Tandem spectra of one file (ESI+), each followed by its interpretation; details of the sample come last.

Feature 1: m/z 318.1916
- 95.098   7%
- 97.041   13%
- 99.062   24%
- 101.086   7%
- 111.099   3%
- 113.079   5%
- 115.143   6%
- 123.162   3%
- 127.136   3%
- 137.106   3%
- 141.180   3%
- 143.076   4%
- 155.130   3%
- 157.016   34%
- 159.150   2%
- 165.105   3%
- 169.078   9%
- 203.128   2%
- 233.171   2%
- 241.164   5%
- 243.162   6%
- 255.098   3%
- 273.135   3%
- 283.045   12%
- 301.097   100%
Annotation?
Composition C15H28NO6+; not identified further. A better scan would help confirm this. Much of the strong signal is not assigned to this ion. It comes off at 6 s.

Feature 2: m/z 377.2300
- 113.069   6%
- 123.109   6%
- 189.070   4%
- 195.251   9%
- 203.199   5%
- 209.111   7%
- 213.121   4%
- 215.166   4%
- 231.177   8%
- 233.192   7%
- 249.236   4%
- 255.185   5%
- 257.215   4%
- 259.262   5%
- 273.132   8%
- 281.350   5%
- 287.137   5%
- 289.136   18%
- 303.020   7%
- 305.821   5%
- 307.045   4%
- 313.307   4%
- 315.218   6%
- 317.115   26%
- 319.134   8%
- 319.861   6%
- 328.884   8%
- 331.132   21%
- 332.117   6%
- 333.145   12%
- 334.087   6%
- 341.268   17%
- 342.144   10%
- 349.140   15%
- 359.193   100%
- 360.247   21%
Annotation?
Ion formula probably C20H34NaO5+. A better scan would help confirm this. Much of the strong signal is not assigned to this ion. It comes off at 9 s.

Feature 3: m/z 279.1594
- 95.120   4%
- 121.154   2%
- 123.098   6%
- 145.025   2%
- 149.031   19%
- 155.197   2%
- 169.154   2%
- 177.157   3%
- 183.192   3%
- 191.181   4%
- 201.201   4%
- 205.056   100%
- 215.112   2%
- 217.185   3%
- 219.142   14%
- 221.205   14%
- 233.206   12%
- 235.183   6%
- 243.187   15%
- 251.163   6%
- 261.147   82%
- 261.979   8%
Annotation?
Ion formula probably C16H23O4+. Much of the strong signal is not assigned to this ion. It comes off at 10 s.

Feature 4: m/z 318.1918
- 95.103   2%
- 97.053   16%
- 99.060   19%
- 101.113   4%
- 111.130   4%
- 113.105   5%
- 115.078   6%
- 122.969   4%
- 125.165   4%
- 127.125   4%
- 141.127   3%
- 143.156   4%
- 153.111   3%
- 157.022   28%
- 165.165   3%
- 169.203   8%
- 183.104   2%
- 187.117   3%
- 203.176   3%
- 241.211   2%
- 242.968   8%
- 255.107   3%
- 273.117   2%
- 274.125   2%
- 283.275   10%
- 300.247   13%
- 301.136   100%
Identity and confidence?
Composition C15H28NO6+; not identified further. A better scan would help confirm this. Much of the strong signal is not assigned to this ion. It comes off at 30 s.

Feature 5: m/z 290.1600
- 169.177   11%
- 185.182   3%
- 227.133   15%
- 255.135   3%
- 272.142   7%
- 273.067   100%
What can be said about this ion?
Composition C13H24NO6+; not identified further. A better scan would help confirm this. Much of the strong signal is not assigned to this ion. It comes off at 38 s.

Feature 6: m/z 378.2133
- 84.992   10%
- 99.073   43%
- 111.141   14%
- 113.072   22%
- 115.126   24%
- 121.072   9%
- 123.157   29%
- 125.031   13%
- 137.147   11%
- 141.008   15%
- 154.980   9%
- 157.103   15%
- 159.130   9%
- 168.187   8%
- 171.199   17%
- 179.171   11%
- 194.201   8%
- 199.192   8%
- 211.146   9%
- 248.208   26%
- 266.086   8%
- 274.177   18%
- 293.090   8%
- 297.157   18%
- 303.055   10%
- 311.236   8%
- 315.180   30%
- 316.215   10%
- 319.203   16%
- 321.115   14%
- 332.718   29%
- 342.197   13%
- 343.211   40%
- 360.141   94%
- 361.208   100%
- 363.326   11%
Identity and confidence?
Ion formula probably C17H32NO8+. A better scan would help confirm this. It comes off at 46 s.

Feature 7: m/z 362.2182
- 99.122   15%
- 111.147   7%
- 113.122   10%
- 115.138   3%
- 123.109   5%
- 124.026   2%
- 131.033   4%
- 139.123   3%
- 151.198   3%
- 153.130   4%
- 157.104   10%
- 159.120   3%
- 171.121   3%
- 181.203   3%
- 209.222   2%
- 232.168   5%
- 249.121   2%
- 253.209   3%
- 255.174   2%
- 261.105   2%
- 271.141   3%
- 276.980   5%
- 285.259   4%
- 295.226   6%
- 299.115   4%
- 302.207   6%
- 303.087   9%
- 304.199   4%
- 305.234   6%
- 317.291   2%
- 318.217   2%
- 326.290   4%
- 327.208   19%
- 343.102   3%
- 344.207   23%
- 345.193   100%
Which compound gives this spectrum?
Ion formula probably C17H32NO7+. It comes off at 57 s.

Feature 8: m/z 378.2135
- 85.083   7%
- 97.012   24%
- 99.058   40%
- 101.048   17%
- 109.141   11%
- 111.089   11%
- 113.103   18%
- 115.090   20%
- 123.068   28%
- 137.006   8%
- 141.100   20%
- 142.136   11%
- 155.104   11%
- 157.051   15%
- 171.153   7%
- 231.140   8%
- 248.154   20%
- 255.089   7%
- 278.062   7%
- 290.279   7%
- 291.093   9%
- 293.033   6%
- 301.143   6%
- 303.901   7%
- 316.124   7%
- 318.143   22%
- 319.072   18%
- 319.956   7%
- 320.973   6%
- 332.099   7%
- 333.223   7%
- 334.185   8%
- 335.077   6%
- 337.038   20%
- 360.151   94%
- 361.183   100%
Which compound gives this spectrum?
Ion formula probably C17H32NO8+. A better scan would help confirm this. It comes off at 71 s.

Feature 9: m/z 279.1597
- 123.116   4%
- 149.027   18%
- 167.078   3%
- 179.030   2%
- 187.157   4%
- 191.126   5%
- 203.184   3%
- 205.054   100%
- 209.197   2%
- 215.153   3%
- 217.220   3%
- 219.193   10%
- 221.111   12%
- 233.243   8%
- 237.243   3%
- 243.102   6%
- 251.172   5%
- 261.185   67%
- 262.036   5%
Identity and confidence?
Ion formula probably C16H23O4+. Much of the strong signal is not assigned to this ion. It comes off at 85 s.

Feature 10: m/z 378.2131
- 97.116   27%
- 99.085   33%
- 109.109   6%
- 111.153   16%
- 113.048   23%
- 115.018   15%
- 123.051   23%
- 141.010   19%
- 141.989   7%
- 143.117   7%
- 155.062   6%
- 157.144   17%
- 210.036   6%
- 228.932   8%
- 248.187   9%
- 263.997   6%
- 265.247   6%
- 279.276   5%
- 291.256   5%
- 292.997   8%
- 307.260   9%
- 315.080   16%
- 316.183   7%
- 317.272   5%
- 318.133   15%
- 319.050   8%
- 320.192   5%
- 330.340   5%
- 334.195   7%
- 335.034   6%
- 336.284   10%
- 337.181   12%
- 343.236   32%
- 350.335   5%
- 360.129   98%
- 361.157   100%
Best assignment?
Ion formula probably C18H28N5O4+. A better scan would help confirm this. Much of the strong signal is not assigned to this ion. It comes off at 109 s.

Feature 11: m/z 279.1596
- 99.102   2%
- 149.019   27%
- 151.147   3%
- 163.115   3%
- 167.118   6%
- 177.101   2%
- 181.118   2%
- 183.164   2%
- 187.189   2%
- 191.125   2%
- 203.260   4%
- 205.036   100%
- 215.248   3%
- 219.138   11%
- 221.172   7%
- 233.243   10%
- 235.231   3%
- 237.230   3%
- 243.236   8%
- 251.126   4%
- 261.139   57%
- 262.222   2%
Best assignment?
C16H23O4+; most likely C16H22O4 as [M+H]+. No structure assigned. Much of the strong signal is not assigned to this ion. It comes off at 110 s.

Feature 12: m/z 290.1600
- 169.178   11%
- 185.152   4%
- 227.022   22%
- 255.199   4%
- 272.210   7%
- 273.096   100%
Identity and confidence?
Composition C13H24NO6+; not identified further. A better scan would help confirm this. Much of the strong signal is not assigned to this ion. It comes off at 119 s.

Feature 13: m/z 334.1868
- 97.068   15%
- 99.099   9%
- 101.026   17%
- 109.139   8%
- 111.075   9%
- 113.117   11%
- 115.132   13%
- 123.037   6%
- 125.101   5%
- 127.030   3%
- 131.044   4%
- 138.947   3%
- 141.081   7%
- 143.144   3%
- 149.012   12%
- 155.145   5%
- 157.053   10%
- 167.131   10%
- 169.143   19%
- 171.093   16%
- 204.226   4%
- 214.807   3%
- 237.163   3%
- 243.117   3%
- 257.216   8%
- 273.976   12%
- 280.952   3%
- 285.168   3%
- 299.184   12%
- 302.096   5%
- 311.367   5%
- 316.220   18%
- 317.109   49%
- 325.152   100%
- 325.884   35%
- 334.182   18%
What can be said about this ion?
Composition C15H28NO7+; not identified further. A better scan would help confirm this. Much of the strong signal is not assigned to this ion. It comes off at 129 s.

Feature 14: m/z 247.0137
- 117.010   9%
- 135.021   3%
- 147.021   7% [C5H8O3P+]
- 165.032   21% [C5H10O4P+]
- 183.042   100%
- 229.003   81% [C5H11O6P2+]
- 247.014   34% [C5H13O7P2+ precursor]
What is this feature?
C5H13O7P2+; most likely C5H12O7P2 as [M+H]+. No structure assigned. It comes off at 133 s.

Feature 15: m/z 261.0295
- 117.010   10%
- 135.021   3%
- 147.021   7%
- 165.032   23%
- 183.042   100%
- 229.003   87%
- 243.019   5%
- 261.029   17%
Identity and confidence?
Likely metal adduct ion. It comes off at 137 s.

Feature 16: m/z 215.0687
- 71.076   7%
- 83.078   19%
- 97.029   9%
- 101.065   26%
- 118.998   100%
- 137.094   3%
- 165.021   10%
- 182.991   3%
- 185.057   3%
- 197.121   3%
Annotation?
Ion formula probably C11H12NaO3+. A better scan would help confirm this. Much of the strong signal is not assigned to this ion. It comes off at 138 s.

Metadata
Species: Homo sapiens
Instrument: LTQ Velos ETD
Material: cerebrospinal fluid
Clinical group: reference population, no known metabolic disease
Method: LC-MS/MS lipidomics, positive mode
Data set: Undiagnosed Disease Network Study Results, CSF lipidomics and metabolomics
